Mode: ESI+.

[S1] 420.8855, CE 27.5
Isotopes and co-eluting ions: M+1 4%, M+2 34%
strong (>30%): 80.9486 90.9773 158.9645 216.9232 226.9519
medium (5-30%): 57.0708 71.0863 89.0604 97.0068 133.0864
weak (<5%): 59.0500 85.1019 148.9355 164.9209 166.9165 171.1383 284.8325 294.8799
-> Likely inorganic or metal-containing ion. Retention time: 5.5 min.

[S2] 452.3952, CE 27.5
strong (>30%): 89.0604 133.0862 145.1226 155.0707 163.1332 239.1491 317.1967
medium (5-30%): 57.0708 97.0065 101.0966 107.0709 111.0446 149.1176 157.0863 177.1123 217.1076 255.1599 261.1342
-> Assigned ions: 239.1491 C10H23O6+, 163.1332 C8H19O3+, 155.0707 C8H11O3+, 149.1176 C7H17O3+, 145.1226 C8H17O2+, 107.0709 C4H11O3+. Likely formula C24H50O6 ([M+NH4]+, ion C24H54NO6+). The spectrum may be mixed. Retention time: 5.6 min.
Structure candidates for C24H50O6 [M+NH4]+, most likely first: CCCCCCCCCCCCCCOCCOCCOCCOCCOCCO, p=0.19; CCCCCCCCCCOCCOCCOCCOCCOCCOCCCC, p=0.09; other, p=0.72

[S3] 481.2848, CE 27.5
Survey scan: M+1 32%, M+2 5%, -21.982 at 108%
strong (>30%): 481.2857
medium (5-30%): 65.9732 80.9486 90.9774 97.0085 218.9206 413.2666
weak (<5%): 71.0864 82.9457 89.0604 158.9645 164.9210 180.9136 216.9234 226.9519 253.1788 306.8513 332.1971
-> Tentative composition C28H43NaO3P+. This ion alone may not settle the call. Retention time: 5.6 min.

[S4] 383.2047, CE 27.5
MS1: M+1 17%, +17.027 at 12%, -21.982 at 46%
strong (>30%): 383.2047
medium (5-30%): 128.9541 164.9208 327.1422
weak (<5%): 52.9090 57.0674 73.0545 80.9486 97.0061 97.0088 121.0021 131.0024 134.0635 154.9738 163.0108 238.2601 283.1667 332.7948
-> Mass differences fit C4H8 to 327.1422. The ion is C18H32NaO7+. A better scan would help confirm this. Retention time: 5.6 min.

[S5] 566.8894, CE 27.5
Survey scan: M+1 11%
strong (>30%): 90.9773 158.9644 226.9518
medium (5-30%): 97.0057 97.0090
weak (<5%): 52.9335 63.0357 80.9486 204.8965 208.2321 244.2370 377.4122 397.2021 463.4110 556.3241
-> Likely inorganic or metal-containing ion. Retention time: 5.5 min.

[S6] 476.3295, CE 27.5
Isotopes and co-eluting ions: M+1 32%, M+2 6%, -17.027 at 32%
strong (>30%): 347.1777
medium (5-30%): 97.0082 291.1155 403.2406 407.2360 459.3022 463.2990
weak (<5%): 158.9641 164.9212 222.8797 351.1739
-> Peaks explained: 459.3022 C28H44O3P+, 403.2406 C24H36O3P+, 347.1777 C20H28O3P+, 291.1155 C16H20O3P+. [M+NH4]+ of C28H43O3P; best candidate, uncertain: bis(2,4-ditert-butylphenyl) hydrogen phosphite, CC(C)(C)c1ccc(OP(O)Oc2ccc(C(C)(C)C)cc2C(C)(C)C)c(C(C)(C)C)c1. Class: Benzene and substituted derivatives. Retention time: 5.5 min.
Structure candidates for C28H43O3P [M+NH4]+, most likely first: bis(2,4-ditert-butylphenyl) hydrogen phosphite, CC(C)(C)c1ccc(OP(O)Oc2ccc(C(C)(C)C)cc2C(C)(C)C)c(C(C)(C)C)c1, p=0.56; other, p=0.44

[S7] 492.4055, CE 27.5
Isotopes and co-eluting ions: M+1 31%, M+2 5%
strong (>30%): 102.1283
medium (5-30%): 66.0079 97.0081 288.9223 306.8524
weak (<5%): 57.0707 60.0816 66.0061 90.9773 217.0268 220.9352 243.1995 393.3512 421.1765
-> Tentative composition C30H54NO4+. Retention time: 5.5 min.

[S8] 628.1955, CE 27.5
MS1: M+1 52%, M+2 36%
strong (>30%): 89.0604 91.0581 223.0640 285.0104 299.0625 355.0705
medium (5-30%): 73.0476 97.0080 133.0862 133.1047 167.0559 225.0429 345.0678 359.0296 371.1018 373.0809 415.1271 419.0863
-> Likely siloxane background ion. Retention time: 5.4 min.

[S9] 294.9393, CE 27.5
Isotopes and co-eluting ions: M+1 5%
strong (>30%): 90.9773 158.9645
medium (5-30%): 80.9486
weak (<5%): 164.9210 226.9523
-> Likely inorganic or metal-containing ion. Retention time: 5.5 min.

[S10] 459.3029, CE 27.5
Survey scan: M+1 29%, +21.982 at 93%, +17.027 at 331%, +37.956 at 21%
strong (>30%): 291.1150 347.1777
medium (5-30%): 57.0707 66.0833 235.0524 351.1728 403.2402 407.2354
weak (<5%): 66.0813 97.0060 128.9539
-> Main product ions: 347.1777 C20H28O3P+, 291.1150 C16H20O3P+. [M+H]+ of C28H43O3P; best candidate, uncertain: bis(2,4-ditert-butylphenyl) hydrogen phosphite, CC(C)(C)c1ccc(OP(O)Oc2ccc(C(C)(C)C)cc2C(C)(C)C)c(C(C)(C)C)c1. Class: Benzene and substituted derivatives. Retention time: 5.6 min.
Structure candidates for C28H43O3P [M+H]+, most likely first: bis(2,4-ditert-butylphenyl) hydrogen phosphite, CC(C)(C)c1ccc(OP(O)Oc2ccc(C(C)(C)C)cc2C(C)(C)C)c(C(C)(C)C)c1, p=0.60; other, p=0.40

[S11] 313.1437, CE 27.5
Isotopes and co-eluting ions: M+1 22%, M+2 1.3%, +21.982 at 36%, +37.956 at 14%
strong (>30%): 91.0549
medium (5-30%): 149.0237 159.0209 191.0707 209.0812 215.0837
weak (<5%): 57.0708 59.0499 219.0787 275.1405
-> Fragments: 209.0812 C11H13O4+, 191.0707 C11H11O3+, 149.0237 C8H5O3+, 91.0549 C7H7+. [M+H]+ of C19H20O4; probably Benzyl butyl phthalate, CCCCOC(=O)c1ccccc1C(=O)OCc1ccccc1 or a near isomer. Class: Benzene and substituted derivatives. Retention time: 5.5 min.
Structure candidates for C19H20O4 [M+H]+, most likely first: Benzyl butyl phthalate, CCCCOC(=O)c1ccccc1C(=O)OCc1ccccc1, p=0.83; other, p=0.17

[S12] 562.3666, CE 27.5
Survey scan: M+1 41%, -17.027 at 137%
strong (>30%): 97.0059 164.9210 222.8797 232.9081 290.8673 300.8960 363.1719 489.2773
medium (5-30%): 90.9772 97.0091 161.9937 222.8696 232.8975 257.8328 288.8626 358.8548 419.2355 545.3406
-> Mass differences fit NH3 to 545.3406. Retention time: 5.6 min.

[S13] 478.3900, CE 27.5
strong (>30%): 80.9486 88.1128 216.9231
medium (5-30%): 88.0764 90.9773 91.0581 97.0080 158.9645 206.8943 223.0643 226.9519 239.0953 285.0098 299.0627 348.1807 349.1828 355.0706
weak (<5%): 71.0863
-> Tentative composition C29H52NO4+. A better scan would help confirm this. Some main peaks are unassigned, so the spectrum may be mixed. The spectrum may be mixed. Retention time: 5.6 min.

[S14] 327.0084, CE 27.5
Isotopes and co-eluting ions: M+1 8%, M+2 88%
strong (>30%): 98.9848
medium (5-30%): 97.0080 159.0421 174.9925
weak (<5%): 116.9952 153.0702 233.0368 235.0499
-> Tentative composition C9H19Cl3O4P+. Retention time: 5.5 min.

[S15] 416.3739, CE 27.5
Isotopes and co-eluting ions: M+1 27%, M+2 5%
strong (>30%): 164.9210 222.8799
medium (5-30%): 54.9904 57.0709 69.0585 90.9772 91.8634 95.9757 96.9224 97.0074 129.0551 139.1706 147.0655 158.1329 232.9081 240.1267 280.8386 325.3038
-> Tentative composition C24H50NO4+. A better scan would help confirm this. Some main peaks are unassigned, so the spectrum may be mixed. Retention time: 5.5 min.

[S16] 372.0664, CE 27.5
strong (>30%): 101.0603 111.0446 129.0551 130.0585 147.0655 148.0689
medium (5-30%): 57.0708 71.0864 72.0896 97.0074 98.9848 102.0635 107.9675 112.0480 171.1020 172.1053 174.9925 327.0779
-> By mass alone: 171.1020 C9H15O3+, 147.0655 C6H11O4+, 129.0551 C6H9O3+, 111.0446 C6H7O2+, 101.0603 C5H9O2+. The spectrum may be mixed. Retention time: 5.5 min.

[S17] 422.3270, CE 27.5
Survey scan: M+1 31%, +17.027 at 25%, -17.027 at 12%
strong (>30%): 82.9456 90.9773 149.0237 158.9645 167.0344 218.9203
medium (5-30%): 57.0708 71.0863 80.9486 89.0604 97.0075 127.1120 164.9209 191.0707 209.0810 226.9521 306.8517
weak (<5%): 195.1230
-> Likely formula C25H40O4 ([M+NH4]+, ion C25H44NO4+). Some main peaks are unassigned, so the spectrum may be mixed. Retention time: 5.4 min.

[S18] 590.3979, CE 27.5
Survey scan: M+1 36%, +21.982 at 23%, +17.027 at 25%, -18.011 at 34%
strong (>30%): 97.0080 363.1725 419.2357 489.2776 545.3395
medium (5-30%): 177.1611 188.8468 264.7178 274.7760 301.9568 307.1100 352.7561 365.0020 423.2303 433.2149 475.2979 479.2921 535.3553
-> Mass differences fit C2H7N to 545.3395. Tentative formulas, best first: C34H57NO5P+ 0.48. Retention time: 5.5 min.

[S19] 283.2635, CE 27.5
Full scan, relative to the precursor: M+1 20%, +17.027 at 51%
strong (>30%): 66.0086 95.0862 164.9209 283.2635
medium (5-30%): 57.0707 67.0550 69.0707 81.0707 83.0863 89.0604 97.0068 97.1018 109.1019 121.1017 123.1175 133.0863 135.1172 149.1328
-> Main product ions: 95.0862 C7H11+, 83.0863 C6H11+, 81.0707 C6H9+. Likely formula C18H34O2 ([M+H]+, ion C18H35O2+). Retention time: 5.6 min.

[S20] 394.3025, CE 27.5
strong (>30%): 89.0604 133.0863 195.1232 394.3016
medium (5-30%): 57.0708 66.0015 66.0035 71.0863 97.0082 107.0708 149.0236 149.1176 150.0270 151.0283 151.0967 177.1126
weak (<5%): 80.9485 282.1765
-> By mass alone: 151.0967 C6H15O4+, 149.1176 C7H17O3+, 133.0863 C6H13O3+, 107.0708 C4H11O3+, 89.0604 C4H9O2+. The spectrum may be mixed. Retention time: 5.5 min.

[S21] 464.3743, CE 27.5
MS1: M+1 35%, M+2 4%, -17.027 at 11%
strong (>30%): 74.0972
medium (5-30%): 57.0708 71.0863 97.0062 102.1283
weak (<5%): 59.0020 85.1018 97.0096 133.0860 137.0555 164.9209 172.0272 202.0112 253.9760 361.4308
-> Fragment formulas: 85.1018 C6H13+, 71.0863 C5H11+, 57.0708 C4H9+. Tentative composition C28H50NO4+. Retention time: 5.5 min.

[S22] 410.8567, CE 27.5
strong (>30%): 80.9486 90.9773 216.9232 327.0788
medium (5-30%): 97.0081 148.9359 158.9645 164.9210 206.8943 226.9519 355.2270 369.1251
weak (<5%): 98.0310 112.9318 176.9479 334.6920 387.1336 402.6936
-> Probably not a sample metabolite as such: salt cluster ion, C4H4O8Cl2Na7+. Retention time: 5.5 min.

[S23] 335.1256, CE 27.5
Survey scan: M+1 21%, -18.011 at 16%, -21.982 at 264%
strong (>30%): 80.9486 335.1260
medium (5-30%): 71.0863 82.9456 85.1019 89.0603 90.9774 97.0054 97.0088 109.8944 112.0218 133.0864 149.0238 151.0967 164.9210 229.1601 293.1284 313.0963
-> The ion is C19H20NaO4+. This ion alone may not settle the call. Retention time: 5.5 min.

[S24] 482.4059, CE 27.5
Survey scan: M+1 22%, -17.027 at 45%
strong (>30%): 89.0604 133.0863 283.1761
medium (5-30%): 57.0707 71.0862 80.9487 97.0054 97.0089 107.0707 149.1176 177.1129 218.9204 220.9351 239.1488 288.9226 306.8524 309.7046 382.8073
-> Main product ions: 283.1761 C12H27O7+, 239.1488 C10H23O6+, 149.1176 C7H17O3+. Likely formula C25H52O7 ([M+NH4]+, ion C25H56NO7+). Class: Organooxygen compounds. Retention time: 5.6 min.
Structure candidates for C25H52O7 [M+NH4]+, most likely first: CCCCCCCCCCCCCOCCOCCOCCOCCOCCOCCO, p=0.27; CCCCCCCCCCCC(C)OCCOCCOCCOCCOCCOCCO (in silico), p=0.08; other, p=0.65

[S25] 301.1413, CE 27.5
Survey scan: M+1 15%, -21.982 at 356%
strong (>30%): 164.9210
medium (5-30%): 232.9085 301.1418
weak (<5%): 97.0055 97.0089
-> The ion is C16H22NaO4+. This ion alone may not settle the call. Some main peaks are unassigned, so the spectrum may be mixed. Retention time: 5.4 min.

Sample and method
Acquired on: Thermo Q Exactive Orbitrap
Run type: blank
Method: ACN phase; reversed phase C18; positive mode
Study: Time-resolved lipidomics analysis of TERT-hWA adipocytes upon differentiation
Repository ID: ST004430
